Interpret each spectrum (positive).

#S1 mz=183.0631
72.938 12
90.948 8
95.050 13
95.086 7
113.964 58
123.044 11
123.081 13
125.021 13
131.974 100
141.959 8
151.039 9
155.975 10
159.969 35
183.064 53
Tentative composition C7H12NaO4+. Some main peaks are unassigned, so the spectrum may be mixed. Observed at 140 s.

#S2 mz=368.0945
74.007 41 C2H4NS+
84.045 24 C4H6NO+
92.017 6 C2H6NOS+
112.040 22 C5H6NO2+
122.010 100
130.050 9 C5H8NO3+
136.076 7 C8H10NO+
144.066 80 C6H10NO3+
191.049 72 C6H11N2O3S+ (C6H11NO3S lost)
222.025 33 C7H12NO3S2+ (C5H10N2O3 lost)
237.123 13
239.052 40 C7H15N2O3S2+ (C5H7NO3 lost)
279.047 17 C9H15N2O4S2+ (C3H7NO2 lost)
350.126 11
Likely formula C12H21N3O6S2 ([M+H]+, ion C12H22N3O6S2+). Estimated probability 0.89. Observed at 175 s.

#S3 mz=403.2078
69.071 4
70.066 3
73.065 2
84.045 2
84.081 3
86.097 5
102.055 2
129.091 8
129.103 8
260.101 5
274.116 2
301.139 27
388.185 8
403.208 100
Small ions: 129.103 C6H13N2O+, 129.091 C7H13O2+, 102.055 C4H8NO2+, 86.097 C5H12N+, 84.081 C5H10N+, 84.045 C4H6NO+, 73.065 C4H9O+. Commonly read as 86.097 (leucine or isoleucine immonium), though other structures fit. Ranked ion formulas (unconfirmed): C18H31N2O8+, score 0.33. Observed at 204 s.

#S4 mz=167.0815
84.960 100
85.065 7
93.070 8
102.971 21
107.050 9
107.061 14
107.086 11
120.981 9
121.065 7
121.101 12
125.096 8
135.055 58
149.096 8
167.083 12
Likely formula C8H10N2O2 ([M+H]+, ion C8H11N2O2+). Some main peaks are unassigned, so the spectrum may be mixed. Observed at 198 s.

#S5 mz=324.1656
58.066 18 C3H8N+
74.061 23 C3H8NO+
87.045 16 C4H7O2+
88.076 15 C4H10NO+
98.060 12 C5H8NO+
130.086 49 C6H12NO2+ (C7H14O6 lost)
144.102 13 C7H14NO2+ (C6H12O6 lost)
146.081 15 C6H12NO3+ (C7H14O5 lost)
160.097 21 C7H14NO3+ (C6H12O5 lost)
274.129 11 C12H20NO6+ (CH6O2 lost)
288.144 13
292.139 23 C12H22NO7+ (CH4O lost)
306.155 69
324.165 100 C13H26NO8+ precursor
Likely formula C13H25NO8 ([M+H]+, ion C13H26NO8+). A better scan would help confirm this. Estimated probability 0.89. Observed at 44 s.

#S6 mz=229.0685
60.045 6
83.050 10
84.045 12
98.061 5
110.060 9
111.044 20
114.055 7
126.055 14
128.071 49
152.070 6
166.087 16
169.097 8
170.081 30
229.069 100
Small ions: 126.055 C6H8NO2+, 110.060 C6H8NO+, 98.061 C5H8NO+, 84.045 C4H6NO+, 83.050 C5H7O+. Commonly read as 84.045 (glutamate or glutamine fragment), though other structures fit. Observed at 100 s.

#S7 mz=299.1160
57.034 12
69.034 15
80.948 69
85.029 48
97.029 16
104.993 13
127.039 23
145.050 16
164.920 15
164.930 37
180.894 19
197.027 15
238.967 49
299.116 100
Small ions: 127.039 C6H7O3+, 97.029 C5H5O2+, 85.029 C4H5O2+, 69.034 C4H5O+. Observed at 38 s.

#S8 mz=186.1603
72.081 72 C4H10N+ (C5H10N2O lost)
80.949 4
115.087 100 C5H11N2O+ (C4H9N lost)
126.055 7
138.055 4
142.134 6 C7H16N3+ (C2H4O lost)
144.066 5
155.081 4
169.097 14
186.160 84 C9H20N3O+ precursor
Tentative composition C9H20N3O+. Estimated probability 0.63. Observed at 37 s.

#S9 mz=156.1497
56.050 7 C3H6N+ (C5H12N2 lost)
58.066 12 C3H8N+ (C5H10N2 lost)
72.081 70 C4H10N+ (C4H8N2 lost)
84.081 12 C5H10N+ (C3H8N2 lost)
85.077 83 C4H9N2+ (C4H9N lost)
96.045 10
97.029 9
99.092 17 C5H11N2+ (C3H7N lost)
110.061 7
114.055 25
133.035 9
138.022 13
138.055 7
156.150 100 C8H18N3+ precursor
Likely formula C8H17N3 ([M+H]+, ion C8H18N3+). Estimated probability 0.84. Observed at 38 s.

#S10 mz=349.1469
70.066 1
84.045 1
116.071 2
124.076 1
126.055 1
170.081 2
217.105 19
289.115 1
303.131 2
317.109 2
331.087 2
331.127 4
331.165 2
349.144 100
Mass differences fit C5H8O4 to 217.105. Small ions: 170.081 C8H12NO3+, 124.076 C7H10NO+, 116.071 C5H10NO2+, 84.045 C4H6NO+, 70.066 C4H8N+. Observed at 146 s.

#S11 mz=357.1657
70.066 2 C4H8N+
138.055 3 C7H8NO2+
196.097 2 C10H14NO3+ (C6H11NO4 lost)
251.104 4 C12H15N2O4+ (C4H10O3 lost)
282.120 9
283.129 9 C13H19N2O5+ (C3H6O2 lost)
297.145 10 C14H21N2O5+ (C2H4O2 lost)
310.116 13 C14H18N2O6+•
311.124 11 C14H19N2O6+ (C2H6O lost)
325.141 2 C15H21N2O6+ (CH4O lost)
339.117 2
339.154 2
342.142 6
357.167 100 C16H25N2O7+ precursor
Tentative composition C16H25N2O7+. Estimated probability 0.55. Observed at 130 s.

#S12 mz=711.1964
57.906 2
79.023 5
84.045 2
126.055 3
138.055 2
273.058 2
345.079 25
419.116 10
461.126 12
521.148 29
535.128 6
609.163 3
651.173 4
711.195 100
Small ions: 138.055 C7H8NO2+, 126.055 C6H8NO2+, 84.045 C4H6NO+. Observed at 148 s.

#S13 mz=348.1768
86.061 16 C4H8NO+
110.061 13 C6H8NO+
135.044 13 C8H7O2+
136.062 90
138.055 12 C7H8NO2+
152.071 15 C8H10NO2+ (C6H16N2O5 lost)
194.082 19
253.119 12 C12H17N2O4+ (C2H9NO3 lost)
289.139 79
290.123 12 C12H20NO7+ (C2H6N2 lost)
313.141 12 C14H21N2O6+ (H2O + NH3 lost)
330.169 15
331.150 86 C14H23N2O7+ (NH3 lost)
348.178 100 C14H26N3O7+ precursor
Tentative composition C14H26N3O7+. Estimated probability 0.52. Observed at 57 s.

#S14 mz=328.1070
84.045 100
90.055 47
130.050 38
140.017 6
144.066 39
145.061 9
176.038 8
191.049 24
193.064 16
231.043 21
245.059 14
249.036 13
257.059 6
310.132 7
Small ions: 144.066 C6H10NO3+, 130.050 C5H8NO3+, 90.055 C3H8NO2+, 84.045 C4H6NO+. Commonly read as 84.045 (glutamate or glutamine fragment), though other structures fit. Observed at 143 s.

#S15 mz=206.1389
59.050 13 C3H7O+ (C6H13NO3 lost)
74.061 16 C3H8NO+ (C6H12O3 lost)
75.045 20 C3H7O2+ (C6H13NO2 lost)
84.081 17 C5H10N+ (C4H10O4 lost)
88.076 14 C4H10NO+ (C5H10O3 lost)
98.061 67 C5H8NO+ (C4H12O3 lost)
101.060 15 C5H9O2+ (C4H11NO2 lost)
112.076 14 C6H10NO+ (C3H10O3 lost)
116.071 32 C5H10NO2+ (C4H10O2 lost)
118.087 10 C5H12NO2+ (C4H8O2 lost)
142.086 42 C7H12NO2+ (C2H8O2 lost)
147.065 9 C6H11O4+ (C3H9N lost)
174.113 48 C8H16NO3+ (CH4O lost)
206.138 100 C9H20NO4+ precursor
Likely formula C9H19NO4 ([M+H]+, ion C9H20NO4+). Estimated probability 0.86. Observed at 62 s.

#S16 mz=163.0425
68.026 12
85.029 4
131.016 100 C5H7O2S+ (CH4O lost)
139.982 4
140.030 11
163.045 6
Likely formula C6H10O3S ([M+H]+, ion C6H11O3S+). Estimated probability 0.71. Observed at 92 s.

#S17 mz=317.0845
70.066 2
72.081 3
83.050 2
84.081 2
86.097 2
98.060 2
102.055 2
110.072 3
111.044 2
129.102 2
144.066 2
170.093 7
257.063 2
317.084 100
Small ions: 170.093 C7H12N3O2+, 144.066 C6H10NO3+, 111.044 C6H7O2+, 110.072 C5H8N3+, 102.055 C4H8NO2+, 98.060 C5H8NO+, 86.097 C5H12N+, 84.081 C5H10N+, 83.050 C5H7O+. Commonly read as 110.072 (histidine immonium), 86.097 (leucine or isoleucine immonium), 84.081 (lysine or pipecolate immonium), though other structures fit. Observed at 107 s.

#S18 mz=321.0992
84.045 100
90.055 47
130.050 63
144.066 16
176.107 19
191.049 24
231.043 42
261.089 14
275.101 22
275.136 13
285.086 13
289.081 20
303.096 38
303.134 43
Small ions: 130.050 C5H8NO3+, 90.055 C3H8NO2+, 84.045 C4H6NO+. Commonly read as 84.045 (glutamate or glutamine fragment), though other structures fit. Observed at 129 s.

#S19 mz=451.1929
84.045 25 C4H6NO+
96.045 12 C5H6NO+
98.061 9 C5H8NO+
126.055 100 C6H8NO2+
127.039 4
138.055 99 C7H8NO2+
144.066 42 C6H10NO3+
162.076 5 C6H12NO4+
168.066 31 C8H10NO3+
186.076 24 C8H12NO4+
204.087 46 C8H14NO5+
230.102 29 C10H16NO5+
248.113 58 C10H18NO6+
251.102 4
Tentative composition C18H31N2O11+. Estimated probability 0.69. Observed at 88 s.

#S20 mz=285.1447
138.055 1 C7H8NO2+ (C6H13NO3 lost)
164.920 3
195.113 1 C10H15N2O2+ (C3H6O3 lost)
197.092 12 C9H13N2O3+ (C4H8O2 lost)
224.116 6 C11H16N2O3+•
225.123 7 C11H17N2O3+ (C2H4O2 lost)
226.131 4 C11H18N2O3+•
239.103 10 C11H15N2O4+ (C2H6O lost)
239.139 7 C12H19N2O3+ (CH2O2 lost)
252.111 10 C12H16N2O4+•
253.118 2 C12H17N2O4+ (CH4O lost)
267.135 2 C13H19N2O4+ (H2O lost)
270.122 16 C12H18N2O5+•
285.145 100 C13H21N2O5+ precursor
Likely Palythene, CC=CNC1=C(OC)C(=NCC(=O)O)CC(O)(CO)C1 (C13H20N2O5, [M+H]+). Likely class: Carboxylic acids and derivatives. Estimated probability 0.75. Observed at 45 s.
Ranked candidates for C13H20N2O5 [M+H]+: Palythene, CC=CNC1=C(OC)C(=NCC(=O)O)CC(O)(CO)C1 (0.75); something else (0.25)

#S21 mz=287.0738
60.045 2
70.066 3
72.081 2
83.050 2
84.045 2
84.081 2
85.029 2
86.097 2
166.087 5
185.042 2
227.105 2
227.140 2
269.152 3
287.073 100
Small ions: 166.087 C9H12NO2+, 86.097 C5H12N+, 85.029 C4H5O2+, 84.081 C5H10N+, 84.045 C4H6NO+, 83.050 C5H7O+, 70.066 C4H8N+. Commonly read as 86.097 (leucine or isoleucine immonium), 84.081 (lysine or pipecolate immonium), 84.045 (glutamate or glutamine fragment), though other structures fit. Observed at 96 s.

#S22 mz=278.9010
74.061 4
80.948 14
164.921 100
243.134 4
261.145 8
Likely inorganic or metal-containing ion. Estimated probability 0.80. Observed at 38 s.

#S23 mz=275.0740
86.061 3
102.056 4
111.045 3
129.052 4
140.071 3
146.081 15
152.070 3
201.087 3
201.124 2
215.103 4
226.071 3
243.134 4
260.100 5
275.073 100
Small ions: 140.071 C7H10NO2+, 111.045 C6H7O2+, 102.056 C4H8NO2+, 86.061 C4H8NO+. Observed at 73 s.

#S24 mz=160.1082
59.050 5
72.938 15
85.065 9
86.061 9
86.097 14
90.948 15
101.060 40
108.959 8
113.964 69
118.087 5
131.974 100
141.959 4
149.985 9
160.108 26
Likely formula C6H13N3O2 ([M+H]+, ion C6H14N3O2+). Some main peaks are unassigned, so the spectrum may be mixed. Observed at 69 s.

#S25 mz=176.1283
56.050 9 C3H6N+ (C5H12O3 lost)
60.082 5 C3H10N+ (C5H8O3 lost)
84.045 100 C4H6NO+ (C4H12O2 lost)
85.029 14 C4H5O2+ (C4H13NO lost)
98.060 6 C5H8NO+ (C3H10O2 lost)
102.055 13 C4H8NO2+ (C4H10O lost)
102.092 3
116.071 77 C5H10NO2+ (C3H8O lost)
117.055 78 C5H9O3+ (C3H9N lost)
130.087 4
144.066 42
158.081 8
159.065 8
176.128 67 C8H18NO3+ precursor
Likely formula C8H17NO3 ([M+H]+, ion C8H18NO3+). Estimated probability 0.86. Observed at 43 s.

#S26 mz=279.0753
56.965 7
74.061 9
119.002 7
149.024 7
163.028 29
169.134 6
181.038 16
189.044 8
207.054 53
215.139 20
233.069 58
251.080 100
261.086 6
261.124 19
Mass differences fit CO to 251.080, CH2O2 to 233.069. Small ions: 74.061 C3H8NO+. Observed at 109 s.

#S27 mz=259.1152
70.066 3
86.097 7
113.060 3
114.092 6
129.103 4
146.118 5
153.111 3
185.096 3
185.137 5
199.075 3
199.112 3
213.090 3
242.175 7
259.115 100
Small ions: 129.103 C6H13N2O+, 114.092 C6H12NO+, 86.097 C5H12N+, 70.066 C4H8N+. Commonly read as 86.097 (leucine or isoleucine immonium), 70.066 (proline immonium), though other structures fit. Observed at 217 s.

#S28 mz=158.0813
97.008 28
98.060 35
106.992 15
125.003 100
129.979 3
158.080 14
Ion formula C7H12NO3+; adduct and structure open. Possibly formed in the source. Some main peaks are unassigned, so the spectrum may be mixed. Observed at 63 s.

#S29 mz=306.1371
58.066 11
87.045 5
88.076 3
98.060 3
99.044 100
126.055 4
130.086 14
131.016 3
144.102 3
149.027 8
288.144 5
Ranked ion formulas (unconfirmed): C13H24NO5S+, score 0.73. If right, neutral C13H23NO5S, [M+H]+. Under C13H24NO5S+: main product ions: 149.027 C5H9O3S+, 130.086 C6H12NO2+, 99.044 C5H7O2+, 87.045 C4H7O2+, 58.066 C3H8N+. Observed at 68 s.

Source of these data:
Source given for the study: environmental samples
Study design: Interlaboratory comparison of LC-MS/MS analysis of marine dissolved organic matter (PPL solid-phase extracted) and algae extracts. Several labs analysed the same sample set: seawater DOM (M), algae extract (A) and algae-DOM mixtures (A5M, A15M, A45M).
Extract: PPL solid-phase extraction
Material: algae extract 45% in marine DOM
Method: laboratory 7
Study: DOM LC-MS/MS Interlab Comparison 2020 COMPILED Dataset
